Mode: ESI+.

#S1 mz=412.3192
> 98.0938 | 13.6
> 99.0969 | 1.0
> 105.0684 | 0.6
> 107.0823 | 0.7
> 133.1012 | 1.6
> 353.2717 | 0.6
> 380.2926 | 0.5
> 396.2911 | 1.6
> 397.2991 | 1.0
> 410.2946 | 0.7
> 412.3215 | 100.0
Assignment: Composition C27H42NO2+; not identified further. Retention time: 11.2 min.

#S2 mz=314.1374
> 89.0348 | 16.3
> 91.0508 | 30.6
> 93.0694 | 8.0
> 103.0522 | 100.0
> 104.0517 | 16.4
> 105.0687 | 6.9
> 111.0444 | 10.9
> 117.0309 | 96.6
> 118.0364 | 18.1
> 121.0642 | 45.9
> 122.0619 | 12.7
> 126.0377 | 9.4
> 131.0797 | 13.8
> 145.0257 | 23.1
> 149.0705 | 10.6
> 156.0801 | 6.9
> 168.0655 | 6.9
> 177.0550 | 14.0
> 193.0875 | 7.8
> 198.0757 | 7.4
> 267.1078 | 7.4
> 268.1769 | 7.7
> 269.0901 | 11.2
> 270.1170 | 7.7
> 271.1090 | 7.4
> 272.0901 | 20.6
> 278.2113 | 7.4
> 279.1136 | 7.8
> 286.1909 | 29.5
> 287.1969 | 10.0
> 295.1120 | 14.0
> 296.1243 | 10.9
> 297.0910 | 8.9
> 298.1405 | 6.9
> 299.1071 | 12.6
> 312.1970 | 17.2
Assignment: Losses from the precursor: C3H6 to 272.0901. Fragments with one fitting formula: 131.0797 C5H11N2O2+. Retention time: 11.2 min.

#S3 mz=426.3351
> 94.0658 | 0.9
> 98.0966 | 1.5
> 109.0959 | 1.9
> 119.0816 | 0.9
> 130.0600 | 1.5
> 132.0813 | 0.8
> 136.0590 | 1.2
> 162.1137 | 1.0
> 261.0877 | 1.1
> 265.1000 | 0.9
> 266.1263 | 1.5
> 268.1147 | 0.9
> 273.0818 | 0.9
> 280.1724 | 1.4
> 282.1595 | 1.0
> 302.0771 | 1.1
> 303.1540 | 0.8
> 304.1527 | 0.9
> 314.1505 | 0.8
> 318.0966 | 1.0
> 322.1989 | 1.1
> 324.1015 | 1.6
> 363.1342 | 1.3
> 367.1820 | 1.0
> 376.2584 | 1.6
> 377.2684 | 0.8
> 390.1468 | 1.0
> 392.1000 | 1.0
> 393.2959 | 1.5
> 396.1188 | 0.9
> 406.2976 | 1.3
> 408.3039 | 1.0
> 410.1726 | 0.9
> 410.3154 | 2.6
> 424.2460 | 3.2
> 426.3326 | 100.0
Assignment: Fragments with one fitting formula: 98.0966 C6H12N+, 94.0658 C6H8N+. Retention time: 11.2 min.

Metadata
Sample origin: Bacillus axarquiensis
Instrument: micrOTOF-Q II
Sample: extract: ethyl acetate; material: bacterial culture extract; method: C18 reverse phase, ESI positive, micrOTOF-Q II; insecticidal activity class: C; medium: A1 liquid medium
Dataset: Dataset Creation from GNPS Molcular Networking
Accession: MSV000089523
